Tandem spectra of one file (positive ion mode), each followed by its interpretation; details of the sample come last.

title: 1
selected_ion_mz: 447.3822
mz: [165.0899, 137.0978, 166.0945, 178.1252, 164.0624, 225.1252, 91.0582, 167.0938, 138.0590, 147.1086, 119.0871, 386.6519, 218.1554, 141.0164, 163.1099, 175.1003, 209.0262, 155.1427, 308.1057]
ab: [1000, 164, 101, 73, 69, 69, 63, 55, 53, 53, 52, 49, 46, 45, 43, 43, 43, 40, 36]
ann: ["C10H13O2+", null, null, null, null, null, null, null, null, null, null, null, null, null, null, null, null, "C10H19O+", null]
Call: Likely formula C29H50O3 ([M+H]+, ion C29H51O3+). Class: Prenol lipids. Retention 291 s.
Structure candidates for C29H50O3 [M+H]+, most likely first: Cc1c(C)c2c(c(C)c1O)CCC(C)(CCCC(C)CC(O)CC(C)CCCC(C)C)O2: 13%; 13-hydroxy-alpha-tocopherol, Cc1c(C)c2c(c(C)c1O)CCC(C)(CCCC(C)CCCC(C)CCCC(C)CO)O2: 8%; Cc1c(C)c2c(c(C)c1O)CCC(C)(CCCC(C)CCCC(C)CCC(O)C(C)C)O2: 4%; Cc1c(C)c2c(c(C)c1O)CCC(C)(CCCCCCCCCCCCCCCCO)O2: 4%; Cc1c(C)c2c(c(C)c1O)CCC(C)(COCCC(C)CCCC(C)CCCC(C)C)O2: 3%; something else: 68%

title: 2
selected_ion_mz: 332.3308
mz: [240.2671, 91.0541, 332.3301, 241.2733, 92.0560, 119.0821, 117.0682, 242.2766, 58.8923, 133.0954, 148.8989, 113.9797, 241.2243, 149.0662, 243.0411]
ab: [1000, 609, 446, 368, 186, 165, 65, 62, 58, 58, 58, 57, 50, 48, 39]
ann: ["C16H34N+ (loss of C7H8)", "C7H7+", "precursor", null, null, null, null, null, null, null, null, null, null, null, null]
Call: [M]+ of C23H42N; probably Benzyl-dimethyl-tetradecylammonium, CCCCCCCCCCCCCC[N+](C)(C)Cc1ccccc1 or a near isomer. Class: Benzene and substituted derivatives. A better scan would help confirm this. Retention 293 s.
Structure candidates for C23H42N [M]+, most likely first: Benzyl-dimethyl-tetradecylammonium, CCCCCCCCCCCCCC[N+](C)(C)Cc1ccccc1: 90%; something else: 10%

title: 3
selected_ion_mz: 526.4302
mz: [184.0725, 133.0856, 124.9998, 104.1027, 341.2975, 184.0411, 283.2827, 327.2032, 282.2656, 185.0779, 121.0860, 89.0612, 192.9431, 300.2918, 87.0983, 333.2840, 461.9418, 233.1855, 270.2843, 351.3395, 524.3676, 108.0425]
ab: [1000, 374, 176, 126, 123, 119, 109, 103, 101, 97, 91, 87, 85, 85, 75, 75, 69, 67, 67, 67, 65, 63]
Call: Small ions: 133.0856 C6H13O3+, 121.0860 C5H13O3+. Often a marker: 133.0856 (polyethylene glycol unit); isomers are possible. No confident formula. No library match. Retention 299 s.

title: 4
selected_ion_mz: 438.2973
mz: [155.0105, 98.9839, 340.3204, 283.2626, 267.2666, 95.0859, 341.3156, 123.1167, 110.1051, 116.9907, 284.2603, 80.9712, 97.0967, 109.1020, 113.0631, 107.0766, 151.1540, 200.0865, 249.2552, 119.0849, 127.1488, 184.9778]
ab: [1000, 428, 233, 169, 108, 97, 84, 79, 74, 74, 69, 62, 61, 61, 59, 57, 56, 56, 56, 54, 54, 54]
ann: ["C3H8O5P+", "H4O4P+", "C21H42NO2+ (loss of H3PO4)", "C18H35O2+", "C18H35O+", "C7H11+", null, "C9H15+", null, null, null, null, null, "C8H13+", null, null, null, null, null, "C9H11+", "C9H19+", null]
Call: Likely formula C21H44NO6P ([M+H]+, ion C21H45NO6P+). A better scan would help confirm this. Retention 305 s.

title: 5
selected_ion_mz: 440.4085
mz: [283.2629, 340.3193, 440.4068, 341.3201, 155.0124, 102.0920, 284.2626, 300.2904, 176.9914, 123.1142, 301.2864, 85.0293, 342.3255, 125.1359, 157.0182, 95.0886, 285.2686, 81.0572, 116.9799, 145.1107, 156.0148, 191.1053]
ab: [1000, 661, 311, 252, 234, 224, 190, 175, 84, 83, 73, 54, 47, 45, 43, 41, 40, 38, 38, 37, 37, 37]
ann: ["C18H35O2+", "C21H42NO2+", "precursor", null, null, "C5H12NO+", null, "C18H38NO2+", null, null, null, null, null, null, null, null, null, null, null, null, null, null]
Call: Ion formula probably C27H54NO3+. A better scan would help confirm this. Retention 311 s.

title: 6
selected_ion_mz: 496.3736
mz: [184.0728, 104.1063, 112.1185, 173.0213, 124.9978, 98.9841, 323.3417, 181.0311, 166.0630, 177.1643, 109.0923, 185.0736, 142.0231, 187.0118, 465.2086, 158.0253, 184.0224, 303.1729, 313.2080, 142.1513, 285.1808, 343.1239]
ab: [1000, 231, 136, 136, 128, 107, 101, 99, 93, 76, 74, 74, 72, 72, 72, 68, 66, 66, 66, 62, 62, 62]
ann: ["C5H15NO4P+", "C5H14NO+", null, "C3H10O6P+", null, "H4O4P+", null, null, "C5H13NO3P+", "C13H21+", null, null, null, null, null, null, null, null, null, null, "C12H30O5P+", null]
Call: Ion formula C25H55NO6P+; adduct and structure open. Class: Glycerophospholipids. A better scan would help confirm this. Retention 315 s.
Structure candidates for C25H54NO6P [M+H]+, most likely first: 1-O-Hexadecyl-2-O-methyl-rac-glycero-3-phosphocholine, CCCCCCCCCCCCCCCCOCC(COP(=O)([O-])OCC[N+](C)(C)C)OC: 18%; 1-O-hexadecyl-2-C-methyl-3-phosphatidylcholine, CCCCCCCCCCCCCCCCOCC(C)(O)COP(=O)([O-])OCC[N+](C)(C)C: 4%; something else: 78%

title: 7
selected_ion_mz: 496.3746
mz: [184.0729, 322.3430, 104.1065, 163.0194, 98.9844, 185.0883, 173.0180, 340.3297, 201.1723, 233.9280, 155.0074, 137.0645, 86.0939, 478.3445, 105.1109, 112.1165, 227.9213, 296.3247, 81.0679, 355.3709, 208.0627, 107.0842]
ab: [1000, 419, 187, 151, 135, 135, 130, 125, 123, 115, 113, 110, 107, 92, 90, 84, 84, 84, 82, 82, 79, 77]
ann: ["C5H15NO4P+", null, "C5H14NO+", null, "H4O4P+", null, null, null, null, null, null, null, null, null, null, null, null, null, null, null, null, null]
Call: Likely formula C25H54NO6P ([M+H]+, ion C25H55NO6P+). Class: Glycerophospholipids. Retention 315 s.
Structure candidates for C25H54NO6P [M+H]+, most likely first: 1-O-hexadecyl-2-C-methyl-3-phosphatidylcholine, CCCCCCCCCCCCCCCCOCC(C)(O)COP(=O)([O-])OCC[N+](C)(C)C: 16%; 1-O-Hexadecyl-2-O-methyl-rac-glycero-3-phosphocholine, CCCCCCCCCCCCCCCCOCC(COP(=O)([O-])OCC[N+](C)(C)C)OC: 4%; something else: 80%

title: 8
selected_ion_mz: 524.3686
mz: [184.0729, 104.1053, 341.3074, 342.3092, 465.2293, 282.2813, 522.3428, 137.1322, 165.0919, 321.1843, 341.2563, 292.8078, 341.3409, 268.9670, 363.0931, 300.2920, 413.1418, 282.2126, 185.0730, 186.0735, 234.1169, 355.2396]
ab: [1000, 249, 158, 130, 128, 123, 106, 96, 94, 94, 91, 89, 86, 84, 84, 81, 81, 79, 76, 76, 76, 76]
ann: ["C5H15NO4P+", null, "C24H39N+•", null, null, null, null, "C10H17+", null, null, null, null, "C22H45O2+", null, null, null, null, null, null, null, null, null]
Call: Ion formula probably C26H55NO7P+. Class: Glycerophospholipids. Retention 316 s.

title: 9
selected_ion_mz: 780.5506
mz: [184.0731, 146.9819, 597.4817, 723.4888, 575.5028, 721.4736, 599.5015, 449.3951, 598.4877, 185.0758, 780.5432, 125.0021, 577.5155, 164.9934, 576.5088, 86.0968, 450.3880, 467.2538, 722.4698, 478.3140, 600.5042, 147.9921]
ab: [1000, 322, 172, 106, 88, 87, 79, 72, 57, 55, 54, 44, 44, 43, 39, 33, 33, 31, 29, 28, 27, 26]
ann: [null, "C2H5NaO4P+", null, null, "C37H67O4+", "C39H71NaO8P+ (loss of C3H9N)", null, "C27H54NaO3+", null, null, "precursor", null, null, null, null, null, null, null, null, null, null, null]
Call: Ion formula probably C42H80NNaO8P+. Class: Glycerophospholipids. Retention 327 s.

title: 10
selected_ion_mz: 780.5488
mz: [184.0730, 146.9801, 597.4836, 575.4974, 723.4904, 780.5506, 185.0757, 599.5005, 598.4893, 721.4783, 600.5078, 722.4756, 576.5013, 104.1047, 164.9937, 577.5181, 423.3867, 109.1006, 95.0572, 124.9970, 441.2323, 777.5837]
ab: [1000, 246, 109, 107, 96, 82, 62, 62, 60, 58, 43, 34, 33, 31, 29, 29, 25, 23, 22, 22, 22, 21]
ann: [null, null, null, "C35H68NaO4+", "C39H73NaO8P+ (loss of C3H7N)", "precursor", null, null, null, "C39H71NaO8P+ (loss of C3H9N)", null, null, null, null, null, null, null, null, null, null, null, null]
Call: Ion formula probably C42H80NNaO8P+. Class: Glycerophospholipids. Retention 336 s.

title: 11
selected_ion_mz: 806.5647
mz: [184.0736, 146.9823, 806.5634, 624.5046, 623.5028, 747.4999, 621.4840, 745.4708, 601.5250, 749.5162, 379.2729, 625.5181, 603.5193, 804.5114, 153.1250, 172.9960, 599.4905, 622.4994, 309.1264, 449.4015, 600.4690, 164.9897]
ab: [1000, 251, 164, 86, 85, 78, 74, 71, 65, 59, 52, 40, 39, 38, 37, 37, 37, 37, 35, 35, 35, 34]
ann: ["C5H15NO4P+", null, "precursor", null, null, null, null, null, null, null, null, null, null, null, null, null, null, null, null, null, null, null]
Call: Likely formula C46H80NO8P ([M+H]+, ion C46H81NO8P+). Class: Glycerophospholipids. Retention 339 s.

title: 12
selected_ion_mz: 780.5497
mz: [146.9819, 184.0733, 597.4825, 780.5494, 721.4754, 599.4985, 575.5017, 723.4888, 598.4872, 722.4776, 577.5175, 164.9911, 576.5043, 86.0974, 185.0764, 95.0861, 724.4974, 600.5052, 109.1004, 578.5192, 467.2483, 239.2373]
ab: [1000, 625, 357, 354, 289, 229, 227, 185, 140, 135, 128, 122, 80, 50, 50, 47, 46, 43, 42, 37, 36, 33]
ann: ["C2H5NaO4P+", null, null, "precursor", "C39H71NaO8P+ (loss of C3H9N)", "C37H68NaO4+", null, "C39H73NaO8P+ (loss of C3H7N)", null, null, null, "C2H7NaO5P+", null, null, null, "C7H11+", null, "C33H72NNaO4P+", "C8H13+", null, null, null]
Call: A weak lead: PC 34:2, C42H80NO8P, [M+Na]+. Retention 343 s.

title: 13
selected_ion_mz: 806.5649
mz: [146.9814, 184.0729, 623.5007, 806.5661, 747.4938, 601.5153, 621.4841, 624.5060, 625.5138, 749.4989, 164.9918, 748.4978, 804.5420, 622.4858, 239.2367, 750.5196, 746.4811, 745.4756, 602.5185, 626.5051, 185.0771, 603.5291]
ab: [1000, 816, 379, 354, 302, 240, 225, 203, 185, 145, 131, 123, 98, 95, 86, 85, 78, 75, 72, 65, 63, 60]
ann: ["C2H5NaO4P+", null, null, "precursor", "C41H73NaO8P+ (loss of C3H9N)", null, null, "C35H72NNaO4P+", null, null, "C2H7NaO5P+", null, null, null, "C16H31O+", null, null, null, null, null, null, "C37H72NaO4+"]
Call: Ion formula probably C44H82NNaO8P+. Class: Glycerophospholipids. Retention 344 s.

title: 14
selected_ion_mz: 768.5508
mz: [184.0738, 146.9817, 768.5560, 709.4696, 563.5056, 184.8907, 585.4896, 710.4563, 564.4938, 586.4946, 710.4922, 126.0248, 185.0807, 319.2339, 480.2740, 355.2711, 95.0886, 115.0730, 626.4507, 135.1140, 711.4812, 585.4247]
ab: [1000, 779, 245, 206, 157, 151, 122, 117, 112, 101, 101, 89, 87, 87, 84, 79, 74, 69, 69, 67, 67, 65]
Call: Ion formula probably C43H79NO8P+. Retention 348 s.

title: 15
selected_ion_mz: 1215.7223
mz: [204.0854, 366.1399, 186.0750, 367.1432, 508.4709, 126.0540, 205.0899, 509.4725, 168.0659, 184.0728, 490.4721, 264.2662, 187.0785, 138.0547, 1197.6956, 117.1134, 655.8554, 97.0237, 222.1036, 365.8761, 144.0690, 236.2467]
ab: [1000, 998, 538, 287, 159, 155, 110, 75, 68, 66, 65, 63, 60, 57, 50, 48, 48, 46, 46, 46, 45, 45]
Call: Small ions: 168.0659 C8H10NO3+, 138.0547 C7H8NO2+. No confident formula. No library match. Retention 353 s.

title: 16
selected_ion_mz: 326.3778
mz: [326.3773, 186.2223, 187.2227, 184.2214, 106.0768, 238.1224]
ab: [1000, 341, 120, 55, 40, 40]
ann: ["precursor", "C12H28N+", null, null, null, null]
Call: [M]+ of C22H48N; a weak lead is Didecyl-dimethylammonium, CCCCCCCCCC[N+](C)(C)CCCCCCCCCC or something close to it. Class: Organonitrogen compounds. A better scan would help confirm this. Retention 362 s.
Structure candidates for C22H48N [M]+, most likely first: Didecyl-dimethylammonium, CCCCCCCCCC[N+](C)(C)CCCCCCCCCC: 58%; something else: 42%

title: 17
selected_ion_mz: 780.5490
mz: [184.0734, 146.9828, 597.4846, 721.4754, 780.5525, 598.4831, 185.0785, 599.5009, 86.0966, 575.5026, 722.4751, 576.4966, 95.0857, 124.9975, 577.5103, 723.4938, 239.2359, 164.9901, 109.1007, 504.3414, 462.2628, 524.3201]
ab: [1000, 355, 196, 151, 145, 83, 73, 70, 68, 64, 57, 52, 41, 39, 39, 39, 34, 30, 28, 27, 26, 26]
ann: [null, null, null, "C39H71NaO8P+ (loss of C3H9N)", "precursor", null, null, null, "C5H12N+", null, "C38H70NNaO8P+ (loss of C4H10)", null, "C7H11+", null, null, null, null, null, null, null, null, null]
Call: Ion formula probably C42H80NNaO8P+. Class: Glycerophospholipids. Retention 363 s.

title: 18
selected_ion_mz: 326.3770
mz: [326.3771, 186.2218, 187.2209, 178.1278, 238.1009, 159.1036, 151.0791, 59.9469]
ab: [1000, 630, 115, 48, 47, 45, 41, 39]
ann: ["precursor", "C12H28N+", null, null, null, null, null, null]
Call: [M]+ of C22H48N; a weak lead is Didecyl-dimethylammonium, CCCCCCCCCC[N+](C)(C)CCCCCCCCCC or something close to it. Class: Organonitrogen compounds. Retention 364 s.
Structure candidates for C22H48N [M]+, most likely first: Didecyl-dimethylammonium, CCCCCCCCCC[N+](C)(C)CCCCCCCCCC: 62%; something else: 38%

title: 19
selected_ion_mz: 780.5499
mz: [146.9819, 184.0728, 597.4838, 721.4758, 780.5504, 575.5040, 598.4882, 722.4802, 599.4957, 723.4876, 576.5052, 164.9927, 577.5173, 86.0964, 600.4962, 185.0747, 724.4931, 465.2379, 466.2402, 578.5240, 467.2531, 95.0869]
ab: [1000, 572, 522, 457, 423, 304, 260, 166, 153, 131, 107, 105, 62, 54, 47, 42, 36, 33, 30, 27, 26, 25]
ann: ["C2H5NaO4P+", null, null, "C39H71NaO8P+ (loss of C3H9N)", "precursor", "C37H67O4+", null, null, null, null, null, "C2H7NaO5P+", null, "C5H12N+", null, null, null, null, null, null, null, null]
Call: A weak lead: PC 34:2, C42H80NO8P, [M+Na]+. Retention 367 s.

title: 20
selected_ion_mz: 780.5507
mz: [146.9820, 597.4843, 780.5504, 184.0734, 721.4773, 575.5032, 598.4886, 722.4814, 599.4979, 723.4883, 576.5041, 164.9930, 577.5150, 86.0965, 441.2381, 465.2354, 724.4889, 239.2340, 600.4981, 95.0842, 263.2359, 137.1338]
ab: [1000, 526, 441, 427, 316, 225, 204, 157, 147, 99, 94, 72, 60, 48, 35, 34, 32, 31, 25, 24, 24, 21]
ann: ["C2H5NaO4P+", null, "precursor", null, "C39H71NaO8P+ (loss of C3H9N)", "C37H67O4+", null, null, "C37H68NaO4+", null, null, "C2H7NaO5P+", "C35H70NaO4+", "C5H12N+", null, null, null, null, null, null, null, null]
Call: A weak lead: PC 34:2, C42H80NO8P, [M+Na]+. Retention 368 s.

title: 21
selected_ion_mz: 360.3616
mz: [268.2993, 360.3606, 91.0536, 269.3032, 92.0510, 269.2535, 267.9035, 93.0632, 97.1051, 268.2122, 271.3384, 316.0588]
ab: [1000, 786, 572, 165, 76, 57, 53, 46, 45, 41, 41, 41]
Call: Candidate ion formulas, none certain: C25H46N+, score 0.70. Assuming C25H46N+: assigned ions: 268.2993 C18H38N+, 91.0536 C7H7+. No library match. Retention 372 s.

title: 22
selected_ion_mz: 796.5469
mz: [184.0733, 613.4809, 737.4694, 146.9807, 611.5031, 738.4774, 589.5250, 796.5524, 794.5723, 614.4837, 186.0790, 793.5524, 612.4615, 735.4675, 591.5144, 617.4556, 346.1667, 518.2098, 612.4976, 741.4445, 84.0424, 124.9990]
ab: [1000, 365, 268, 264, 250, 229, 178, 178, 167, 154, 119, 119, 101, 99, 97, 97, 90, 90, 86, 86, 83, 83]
ann: ["C5H15NO4P+", null, null, null, "C40H67O4+", null, null, "precursor", null, null, null, null, null, null, "C41H67O2+", null, null, null, null, null, null, "C2H6O4P+"]
Call: A weak lead: PC 36:5;O, C44H78NO9P, [M+H]+. Retention 379 s.

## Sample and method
Sample origin: Mus musculus
Instrument: impact
Genotype: ApoE knockout
Material: feces
Project: ApoE-Knockout Mice Hypoxia Antibiotics
Repository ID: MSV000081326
